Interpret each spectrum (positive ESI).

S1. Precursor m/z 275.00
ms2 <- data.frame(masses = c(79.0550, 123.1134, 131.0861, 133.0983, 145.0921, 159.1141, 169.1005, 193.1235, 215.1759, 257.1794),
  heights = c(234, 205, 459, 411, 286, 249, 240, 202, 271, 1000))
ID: No confident formula. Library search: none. Observed at 893 s.

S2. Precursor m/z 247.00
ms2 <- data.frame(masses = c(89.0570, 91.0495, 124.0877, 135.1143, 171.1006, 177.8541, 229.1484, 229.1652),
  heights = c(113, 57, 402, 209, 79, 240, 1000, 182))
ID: Reads as inorganic or metal-containing ion. A better scan would help confirm this. Observed at 891 s.

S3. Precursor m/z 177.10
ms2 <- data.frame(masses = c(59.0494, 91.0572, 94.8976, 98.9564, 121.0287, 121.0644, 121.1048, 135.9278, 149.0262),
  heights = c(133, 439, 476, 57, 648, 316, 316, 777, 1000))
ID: Low-mass fragments fit 121.0644 C8H9O+, 59.0494 C3H7O+. No confident formula. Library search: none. Observed at 898 s.

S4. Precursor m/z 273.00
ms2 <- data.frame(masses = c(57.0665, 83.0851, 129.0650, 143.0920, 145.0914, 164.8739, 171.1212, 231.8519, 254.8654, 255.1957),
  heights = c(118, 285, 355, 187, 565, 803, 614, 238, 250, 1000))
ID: Reads as inorganic or metal-containing ion. A better scan would help confirm this. Observed at 896 s.

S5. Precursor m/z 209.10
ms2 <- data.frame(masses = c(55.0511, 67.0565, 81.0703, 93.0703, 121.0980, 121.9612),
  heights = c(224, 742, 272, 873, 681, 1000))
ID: Reads as inorganic or metal-containing ion. A better scan would help confirm this. Observed at 896 s.

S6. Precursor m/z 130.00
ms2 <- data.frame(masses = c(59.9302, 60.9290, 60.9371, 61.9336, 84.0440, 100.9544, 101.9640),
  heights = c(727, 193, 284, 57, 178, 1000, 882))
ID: Reads as inorganic or metal-containing ion. Observed at 898 s.

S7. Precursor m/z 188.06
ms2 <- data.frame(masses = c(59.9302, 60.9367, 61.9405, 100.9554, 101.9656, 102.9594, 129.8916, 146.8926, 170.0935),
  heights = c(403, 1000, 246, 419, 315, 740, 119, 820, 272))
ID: Reads as inorganic or metal-containing ion. A better scan would help confirm this. Observed at 897 s.

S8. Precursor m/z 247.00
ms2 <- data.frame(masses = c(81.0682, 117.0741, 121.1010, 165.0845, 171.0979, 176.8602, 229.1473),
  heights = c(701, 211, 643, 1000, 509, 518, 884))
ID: Reads as inorganic or metal-containing ion. A better scan would help confirm this. Observed at 893 s.

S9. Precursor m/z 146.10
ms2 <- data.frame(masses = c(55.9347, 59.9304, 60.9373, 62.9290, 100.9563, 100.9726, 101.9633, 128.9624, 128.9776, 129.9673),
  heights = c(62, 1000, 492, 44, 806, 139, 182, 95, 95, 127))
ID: Reads as inorganic or metal-containing ion. Observed at 895 s.

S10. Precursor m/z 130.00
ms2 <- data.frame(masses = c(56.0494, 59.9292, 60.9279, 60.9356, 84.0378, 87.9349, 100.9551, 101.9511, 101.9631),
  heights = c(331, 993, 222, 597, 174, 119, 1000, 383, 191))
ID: Reads as inorganic or metal-containing ion. Observed at 893 s.

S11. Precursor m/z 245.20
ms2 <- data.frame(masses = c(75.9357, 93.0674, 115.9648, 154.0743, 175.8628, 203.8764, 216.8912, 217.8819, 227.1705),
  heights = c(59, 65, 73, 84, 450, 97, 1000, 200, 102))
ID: Reads as inorganic or metal-containing ion. A better scan would help confirm this. Observed at 891 s.

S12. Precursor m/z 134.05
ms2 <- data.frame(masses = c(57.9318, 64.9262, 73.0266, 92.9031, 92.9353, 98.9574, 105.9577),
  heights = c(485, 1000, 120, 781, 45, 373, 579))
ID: Reads as inorganic or metal-containing ion. Observed at 892 s.

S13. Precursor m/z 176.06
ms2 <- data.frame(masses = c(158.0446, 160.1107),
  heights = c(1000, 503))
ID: Reads as inorganic or metal-containing ion. A better scan would help confirm this. Observed at 894 s.

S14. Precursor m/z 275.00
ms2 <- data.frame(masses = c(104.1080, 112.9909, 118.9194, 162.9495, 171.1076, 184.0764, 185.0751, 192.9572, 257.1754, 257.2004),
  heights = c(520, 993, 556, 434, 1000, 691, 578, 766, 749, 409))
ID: No confident formula. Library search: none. Observed at 891 s.

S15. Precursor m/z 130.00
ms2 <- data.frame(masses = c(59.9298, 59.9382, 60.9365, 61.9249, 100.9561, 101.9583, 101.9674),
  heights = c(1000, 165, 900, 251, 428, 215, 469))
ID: Reads as inorganic or metal-containing ion. Observed at 895 s.

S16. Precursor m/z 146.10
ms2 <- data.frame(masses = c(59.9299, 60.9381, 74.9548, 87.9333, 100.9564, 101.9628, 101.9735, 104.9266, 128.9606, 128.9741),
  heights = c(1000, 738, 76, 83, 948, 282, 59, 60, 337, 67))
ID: Reads as inorganic or metal-containing ion. Observed at 897 s.

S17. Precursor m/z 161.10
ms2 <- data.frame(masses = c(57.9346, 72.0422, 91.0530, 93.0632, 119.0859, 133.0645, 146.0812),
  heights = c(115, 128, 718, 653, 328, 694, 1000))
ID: No confident formula. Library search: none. Observed at 895 s.

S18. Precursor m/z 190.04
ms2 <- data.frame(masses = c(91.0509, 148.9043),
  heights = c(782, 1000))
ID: Reads as inorganic or metal-containing ion. A better scan would help confirm this. Observed at 894 s.

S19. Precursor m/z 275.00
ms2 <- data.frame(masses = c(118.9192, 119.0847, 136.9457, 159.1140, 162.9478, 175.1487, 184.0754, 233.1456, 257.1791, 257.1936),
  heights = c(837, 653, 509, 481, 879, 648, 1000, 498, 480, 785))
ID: No confident formula. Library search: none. Observed at 896 s.

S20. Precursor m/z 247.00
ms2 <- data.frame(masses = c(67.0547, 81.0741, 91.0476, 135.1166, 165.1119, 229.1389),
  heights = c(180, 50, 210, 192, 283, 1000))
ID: Reads as inorganic or metal-containing ion. A better scan would help confirm this. Observed at 896 s.

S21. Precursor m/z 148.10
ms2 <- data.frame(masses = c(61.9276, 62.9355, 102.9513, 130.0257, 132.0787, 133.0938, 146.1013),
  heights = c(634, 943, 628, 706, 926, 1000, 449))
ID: Reads as inorganic or metal-containing ion. A better scan would help confirm this. Observed at 894 s.

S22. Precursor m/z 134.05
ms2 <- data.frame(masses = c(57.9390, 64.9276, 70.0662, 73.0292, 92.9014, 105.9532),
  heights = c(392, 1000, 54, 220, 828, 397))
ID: Reads as inorganic or metal-containing ion. Observed at 897 s.

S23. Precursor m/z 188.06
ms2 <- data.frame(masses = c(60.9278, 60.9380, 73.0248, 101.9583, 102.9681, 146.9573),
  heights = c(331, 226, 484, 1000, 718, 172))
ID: Reads as inorganic or metal-containing ion. A better scan would help confirm this. Observed at 891 s.

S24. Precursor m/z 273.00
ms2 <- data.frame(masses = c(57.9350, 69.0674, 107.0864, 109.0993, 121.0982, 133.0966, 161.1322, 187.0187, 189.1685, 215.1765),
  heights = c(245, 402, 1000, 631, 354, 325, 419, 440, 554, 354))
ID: Reads as inorganic or metal-containing ion. A better scan would help confirm this. Observed at 891 s.

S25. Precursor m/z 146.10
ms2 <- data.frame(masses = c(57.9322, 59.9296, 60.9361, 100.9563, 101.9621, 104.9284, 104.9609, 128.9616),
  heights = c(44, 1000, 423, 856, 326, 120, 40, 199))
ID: Reads as inorganic or metal-containing ion. Observed at 892 s.

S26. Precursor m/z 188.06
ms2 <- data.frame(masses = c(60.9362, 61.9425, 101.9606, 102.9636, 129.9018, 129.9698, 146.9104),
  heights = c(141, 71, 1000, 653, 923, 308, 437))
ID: Reads as inorganic or metal-containing ion. A better scan would help confirm this. Observed at 894 s.

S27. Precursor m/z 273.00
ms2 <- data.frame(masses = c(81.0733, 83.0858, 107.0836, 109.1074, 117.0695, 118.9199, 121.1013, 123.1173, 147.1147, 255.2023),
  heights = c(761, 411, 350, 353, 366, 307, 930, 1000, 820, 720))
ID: Reads as inorganic or metal-containing ion. A better scan would help confirm this. Observed at 893 s.

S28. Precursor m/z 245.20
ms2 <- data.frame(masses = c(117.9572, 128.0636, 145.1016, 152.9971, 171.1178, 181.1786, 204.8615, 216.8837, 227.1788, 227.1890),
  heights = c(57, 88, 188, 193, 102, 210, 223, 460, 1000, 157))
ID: Reads as inorganic or metal-containing ion. A better scan would help confirm this. Observed at 896 s.

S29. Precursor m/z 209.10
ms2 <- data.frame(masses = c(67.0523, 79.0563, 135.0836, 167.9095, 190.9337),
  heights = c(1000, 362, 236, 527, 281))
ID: Reads as inorganic or metal-containing ion. A better scan would help confirm this. Observed at 893 s.

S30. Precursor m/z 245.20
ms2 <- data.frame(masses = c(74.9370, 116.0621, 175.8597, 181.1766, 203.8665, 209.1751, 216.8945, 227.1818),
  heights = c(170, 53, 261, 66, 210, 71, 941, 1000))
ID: Reads as inorganic or metal-containing ion. A better scan would help confirm this. Observed at 893 s.

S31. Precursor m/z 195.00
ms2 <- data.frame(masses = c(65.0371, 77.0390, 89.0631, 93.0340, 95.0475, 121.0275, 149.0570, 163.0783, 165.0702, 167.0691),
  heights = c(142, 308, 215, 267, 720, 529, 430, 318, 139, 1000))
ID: No confident formula. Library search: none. Observed at 896 s.

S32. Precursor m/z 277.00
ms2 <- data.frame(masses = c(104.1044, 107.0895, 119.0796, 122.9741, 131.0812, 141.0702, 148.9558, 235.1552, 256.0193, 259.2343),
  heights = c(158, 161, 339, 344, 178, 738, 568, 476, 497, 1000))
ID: No confident formula. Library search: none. Observed at 893 s.

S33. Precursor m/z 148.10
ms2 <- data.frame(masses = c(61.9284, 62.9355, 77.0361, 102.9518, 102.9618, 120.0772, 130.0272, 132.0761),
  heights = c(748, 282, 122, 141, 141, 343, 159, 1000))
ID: Reads as inorganic or metal-containing ion. A better scan would help confirm this. Observed at 892 s.

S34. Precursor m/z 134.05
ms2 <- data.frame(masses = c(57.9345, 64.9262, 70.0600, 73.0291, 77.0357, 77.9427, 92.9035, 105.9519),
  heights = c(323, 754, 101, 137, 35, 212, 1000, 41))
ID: Reads as inorganic or metal-containing ion. Observed at 894 s.

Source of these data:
Source: Mus musculus
Acquired on: ABI Sciex 5600 TripleTOF
Study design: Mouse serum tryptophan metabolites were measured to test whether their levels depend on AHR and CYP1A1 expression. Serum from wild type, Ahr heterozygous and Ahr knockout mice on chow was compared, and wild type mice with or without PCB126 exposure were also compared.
Treatment: none (chow diet)
Genotype: Ahr heterozygous (Ahr+/-)
Material: serum
Sample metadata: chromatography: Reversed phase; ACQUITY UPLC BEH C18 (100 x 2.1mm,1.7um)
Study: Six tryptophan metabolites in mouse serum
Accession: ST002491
